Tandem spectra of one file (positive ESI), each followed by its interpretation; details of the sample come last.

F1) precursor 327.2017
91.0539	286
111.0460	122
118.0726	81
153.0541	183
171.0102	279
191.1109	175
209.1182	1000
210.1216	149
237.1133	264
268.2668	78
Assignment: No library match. No confident formula. Low-mass fragments fit 111.0460 C6H7O2+. RT = 307 s

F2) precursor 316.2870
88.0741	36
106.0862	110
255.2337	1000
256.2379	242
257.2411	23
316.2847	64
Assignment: Ion formula probably C18H38NO3+. RT = 314 s.
Annotated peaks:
  106.0862: C4H12NO2+
  255.2337: C16H31O2+ (C2H7NO lost)
  316.2847: C18H38NO3+ (precursor)

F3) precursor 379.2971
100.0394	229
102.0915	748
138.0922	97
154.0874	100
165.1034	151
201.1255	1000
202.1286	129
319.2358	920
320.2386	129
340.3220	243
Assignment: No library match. Ranked ion formulas (unconfirmed): C22H39N2O3+, score 0.54. Top candidate: [M+H]+ of C22H38N2O3. Assuming C22H39N2O3+: peaks explained: 319.2358 C19H31N2O2+, 165.1034 C9H13N2O+, 154.0874 C8H12NO2+, 138.0922 C8H12NO+, 102.0915 C5H12NO+, 100.0394 C4H6NO2+. RT = 317 s

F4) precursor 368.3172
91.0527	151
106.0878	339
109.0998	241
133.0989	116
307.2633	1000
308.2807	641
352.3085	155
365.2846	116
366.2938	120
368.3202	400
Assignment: Ion formula probably C22H42NO3+. This spectrum alone may not be enough to confirm it. RT = 333 s.
Annotated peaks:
  91.0527: C7H7+
  106.0878: C4H12NO2+
  109.0998: C8H13+
  307.2633: C20H35O2+ (C2H7NO lost)
  368.3202: C22H42NO3+ (precursor)

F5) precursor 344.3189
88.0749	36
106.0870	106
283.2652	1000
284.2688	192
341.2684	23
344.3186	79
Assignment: Tentatively N,N-bis(2-hydroxyethyl)hexadecanamide, CCCCCCCCCCCCCCCC(=O)N(CCO)CCO or a related isomer (C20H41NO3, [M+H]+). Likely class: Fatty Acyls. RT = 342 s.
Candidates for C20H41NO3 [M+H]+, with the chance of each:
  N,N-bis(2-hydroxyethyl)hexadecanamide, CCCCCCCCCCCCCCCC(=O)N(CCO)CCO (23%)
  2-(2-hydroxyethylamino)ethyl hexadecanoate, CCCCCCCCCCCCCCCC(=O)OCCNCCO (in silico) (5%)
  not listed (72%)
Annotated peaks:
  106.0870: C4H12NO2+
  283.2652: C18H35O2+ (C2H7NO lost)
  344.3186: C20H42NO3+ (precursor)

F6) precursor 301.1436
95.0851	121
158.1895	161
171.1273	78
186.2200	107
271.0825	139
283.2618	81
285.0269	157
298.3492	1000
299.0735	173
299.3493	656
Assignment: Ion formula probably C16H22NaO4+. This ion alone may not settle the call. Much of the strong signal is not assigned to this ion. RT = 343 s

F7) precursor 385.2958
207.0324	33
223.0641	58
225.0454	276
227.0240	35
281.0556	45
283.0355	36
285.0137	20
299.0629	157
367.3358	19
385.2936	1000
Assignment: Likely siloxane background ion. RT = 349 s

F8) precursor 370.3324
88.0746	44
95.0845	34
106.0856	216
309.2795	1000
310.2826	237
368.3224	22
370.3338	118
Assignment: Tentatively the lipid FA 18:1 amide of diethanolamine (C22H43NO3, [M+H]+). RT = 352 s.
Annotated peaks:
  88.0746: C4H10NO+
  106.0856: C4H12NO2+
  309.2795: C20H37O2+ (C2H7NO lost)
  370.3338: C22H44NO3+ (precursor)

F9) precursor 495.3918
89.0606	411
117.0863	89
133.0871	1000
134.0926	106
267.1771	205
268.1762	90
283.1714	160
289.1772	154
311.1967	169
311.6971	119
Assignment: Ion formula probably C26H55O8+. RT = 364 s.
Candidates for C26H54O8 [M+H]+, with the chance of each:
  Dodecylheptaglycol, CCCCCCCCCCCCOCCOCCOCCOCCOCCOCCOCCO (38%)
  not listed (62%)
Annotated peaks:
  89.0606: C4H9O2+
  133.0871: C6H13O3+

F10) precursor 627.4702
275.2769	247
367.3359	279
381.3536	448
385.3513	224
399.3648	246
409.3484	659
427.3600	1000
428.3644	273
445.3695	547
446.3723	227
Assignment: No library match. Ranked ion formulas (unconfirmed): C39H63O6+, score 0.09. RT = 365 s

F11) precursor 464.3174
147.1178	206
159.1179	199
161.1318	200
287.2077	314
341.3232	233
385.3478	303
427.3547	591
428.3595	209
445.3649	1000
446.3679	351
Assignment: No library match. No confident formula. RT = 376 s

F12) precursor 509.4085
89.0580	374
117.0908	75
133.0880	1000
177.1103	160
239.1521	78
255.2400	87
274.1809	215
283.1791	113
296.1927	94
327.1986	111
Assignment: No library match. No confident formula. Low-mass fragments fit 89.0580 C4H9O2+. Often a marker: 89.0580 (polyethylene glycol unit); isomers are possible. RT = 389 s

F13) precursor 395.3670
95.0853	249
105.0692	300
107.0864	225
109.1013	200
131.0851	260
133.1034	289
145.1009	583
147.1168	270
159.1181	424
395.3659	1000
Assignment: Ion formula probably C29H47+. RT = 399 s.
Candidates, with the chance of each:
  Ikshusterol, CCC(CCC(C)C1CCC2C3C(O)C=C4CC(O)CCC4(C)C3CCC12C)C(C)C as [M+H-2H2O]+ (19%)
  Stigmast-4-ene-3,6-diol, CCC(CCC(C)C1CCC2C3CC(O)C4=CC(O)CCC4(C)C3CCC12C)C(C)C as [M+H-2H2O]+ (4%)
  CCC(CCC(C)C1CCC2C3C=CC4=CC=CCC4(C)C3CCC12C)C(C)C as [M+H]+ (4%)
  not listed (73%)
Annotated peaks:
  95.0853: C7H11+
  105.0692: C8H9+
  107.0864: C8H11+
  109.1013: C8H13+
  131.0851: C10H11+
  145.1009: C11H13+
  147.1168: C11H15+
  159.1181: C12H15+
  395.3659: C29H47+ (precursor)

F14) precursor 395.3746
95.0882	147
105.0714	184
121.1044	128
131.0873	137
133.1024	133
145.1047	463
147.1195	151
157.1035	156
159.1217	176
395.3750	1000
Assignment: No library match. No confident formula. RT = 404 s

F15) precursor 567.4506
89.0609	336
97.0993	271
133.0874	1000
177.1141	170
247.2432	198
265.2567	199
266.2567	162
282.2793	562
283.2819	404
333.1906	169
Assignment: Ion formula probably C30H63O9+. Much of the strong signal is not assigned to this ion. RT = 411 s

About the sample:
Study organism: Actinomyces
Mass spectrometer: micrOTOF-Q II
Study design: Marine actinomycete strains were grown alone and in co-culture, with lomovitacin-C and lymphostin standards and media controls, to study antibiotic production by microbial interactions. Runs were acquired on a micrOTOF-Q II.
Treatment: co-culture of two strains
Project: Marine Actinos including LomC and Lym standards
